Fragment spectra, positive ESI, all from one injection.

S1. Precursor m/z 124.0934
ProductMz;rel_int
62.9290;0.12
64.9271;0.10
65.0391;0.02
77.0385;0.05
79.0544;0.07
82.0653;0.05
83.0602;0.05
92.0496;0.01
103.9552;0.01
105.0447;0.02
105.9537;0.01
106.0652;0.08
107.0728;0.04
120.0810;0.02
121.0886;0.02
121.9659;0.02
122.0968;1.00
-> Formula: undetermined. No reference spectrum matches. RT = 1535 s

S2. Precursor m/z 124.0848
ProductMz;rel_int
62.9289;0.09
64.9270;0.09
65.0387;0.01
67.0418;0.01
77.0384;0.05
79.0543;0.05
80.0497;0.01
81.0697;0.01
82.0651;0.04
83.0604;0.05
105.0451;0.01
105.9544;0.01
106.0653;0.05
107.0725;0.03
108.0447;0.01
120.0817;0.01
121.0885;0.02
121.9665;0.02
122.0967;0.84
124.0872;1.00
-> Formula: undetermined. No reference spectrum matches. RT = 1542 s

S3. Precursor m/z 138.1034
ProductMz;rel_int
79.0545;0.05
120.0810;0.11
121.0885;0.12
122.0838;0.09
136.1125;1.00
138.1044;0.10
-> Formula: undetermined. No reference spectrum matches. RT = 1542 s

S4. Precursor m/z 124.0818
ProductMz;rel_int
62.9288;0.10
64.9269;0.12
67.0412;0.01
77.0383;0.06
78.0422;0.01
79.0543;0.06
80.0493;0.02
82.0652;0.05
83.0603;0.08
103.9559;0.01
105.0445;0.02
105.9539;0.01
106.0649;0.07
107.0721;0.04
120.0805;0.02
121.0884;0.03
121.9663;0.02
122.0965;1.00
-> Formula: undetermined. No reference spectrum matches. RT = 1545 s

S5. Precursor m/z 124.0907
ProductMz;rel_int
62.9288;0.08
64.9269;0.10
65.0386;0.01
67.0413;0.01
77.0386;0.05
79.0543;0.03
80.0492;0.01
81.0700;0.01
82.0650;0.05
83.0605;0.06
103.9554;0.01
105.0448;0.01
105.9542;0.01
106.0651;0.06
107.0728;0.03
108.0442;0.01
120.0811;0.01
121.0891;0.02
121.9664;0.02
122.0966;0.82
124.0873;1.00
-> Formula: undetermined. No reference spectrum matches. RT = 1546 s

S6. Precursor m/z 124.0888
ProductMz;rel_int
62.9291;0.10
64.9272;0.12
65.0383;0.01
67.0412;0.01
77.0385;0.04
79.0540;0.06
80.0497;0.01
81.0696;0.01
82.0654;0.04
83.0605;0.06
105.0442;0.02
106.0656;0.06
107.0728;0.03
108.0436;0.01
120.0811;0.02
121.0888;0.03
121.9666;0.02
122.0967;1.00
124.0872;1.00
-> Formula: undetermined. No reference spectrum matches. RT = 1551 s

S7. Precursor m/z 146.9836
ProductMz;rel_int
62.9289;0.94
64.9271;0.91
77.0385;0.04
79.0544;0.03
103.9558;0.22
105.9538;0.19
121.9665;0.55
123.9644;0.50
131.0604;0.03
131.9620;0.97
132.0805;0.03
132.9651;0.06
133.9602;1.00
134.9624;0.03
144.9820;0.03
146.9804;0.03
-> Likely inorganic or metal-containing ion. Confidence 0.80. RT = 1553 s

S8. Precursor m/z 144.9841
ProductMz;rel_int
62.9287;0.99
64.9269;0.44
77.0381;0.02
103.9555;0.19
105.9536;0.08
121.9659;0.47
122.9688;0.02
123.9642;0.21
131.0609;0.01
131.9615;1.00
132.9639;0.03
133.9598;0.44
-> Likely inorganic or metal-containing ion. Confidence 0.80. RT = 1558 s

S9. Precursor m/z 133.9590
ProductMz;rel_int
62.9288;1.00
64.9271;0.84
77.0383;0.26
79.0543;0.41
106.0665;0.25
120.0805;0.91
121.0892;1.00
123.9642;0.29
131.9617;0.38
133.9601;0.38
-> Formula: undetermined. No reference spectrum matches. RT = 1560 s

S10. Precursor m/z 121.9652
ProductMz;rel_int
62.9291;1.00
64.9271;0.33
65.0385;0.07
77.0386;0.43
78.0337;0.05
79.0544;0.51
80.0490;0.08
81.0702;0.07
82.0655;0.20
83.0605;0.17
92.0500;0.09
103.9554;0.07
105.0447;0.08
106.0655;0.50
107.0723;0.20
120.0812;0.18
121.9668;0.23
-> Formula: undetermined. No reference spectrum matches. RT = 1563 s

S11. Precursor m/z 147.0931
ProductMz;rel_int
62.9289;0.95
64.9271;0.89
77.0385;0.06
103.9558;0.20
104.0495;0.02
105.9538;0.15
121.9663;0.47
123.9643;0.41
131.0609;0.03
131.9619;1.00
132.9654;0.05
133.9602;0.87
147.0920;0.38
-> Likely inorganic or metal-containing ion. Confidence 0.80. RT = 1565 s

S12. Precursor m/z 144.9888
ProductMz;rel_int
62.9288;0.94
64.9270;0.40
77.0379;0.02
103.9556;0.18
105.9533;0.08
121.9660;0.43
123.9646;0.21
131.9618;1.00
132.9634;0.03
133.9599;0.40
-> Likely inorganic or metal-containing ion. Confidence 0.80. RT = 1570 s

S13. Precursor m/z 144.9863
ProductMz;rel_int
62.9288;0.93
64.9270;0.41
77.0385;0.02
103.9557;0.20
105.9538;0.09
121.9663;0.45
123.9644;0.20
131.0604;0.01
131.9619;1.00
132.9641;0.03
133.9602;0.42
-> Likely inorganic or metal-containing ion. Confidence 0.80. RT = 1572 s

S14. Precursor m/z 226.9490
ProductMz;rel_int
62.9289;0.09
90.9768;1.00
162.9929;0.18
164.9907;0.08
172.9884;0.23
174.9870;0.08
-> Likely inorganic or metal-containing ion. Confidence 0.80. RT = 1574 s

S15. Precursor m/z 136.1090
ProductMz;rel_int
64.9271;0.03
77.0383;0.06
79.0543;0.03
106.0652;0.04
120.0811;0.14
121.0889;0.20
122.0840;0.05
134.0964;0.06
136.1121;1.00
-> Formula: undetermined. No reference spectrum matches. RT = 1576 s

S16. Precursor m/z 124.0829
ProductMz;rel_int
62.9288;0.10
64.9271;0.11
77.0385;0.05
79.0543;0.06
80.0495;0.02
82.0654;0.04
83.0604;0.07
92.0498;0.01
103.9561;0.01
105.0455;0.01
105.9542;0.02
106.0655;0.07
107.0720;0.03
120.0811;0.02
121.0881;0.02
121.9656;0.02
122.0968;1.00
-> Formula: undetermined. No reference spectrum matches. RT = 1577 s

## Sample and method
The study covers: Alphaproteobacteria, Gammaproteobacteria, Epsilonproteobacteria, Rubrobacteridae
Instrument: maXis
Method: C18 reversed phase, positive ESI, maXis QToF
Material: bacterial cells
Extract: acetone extract of biomass
Title: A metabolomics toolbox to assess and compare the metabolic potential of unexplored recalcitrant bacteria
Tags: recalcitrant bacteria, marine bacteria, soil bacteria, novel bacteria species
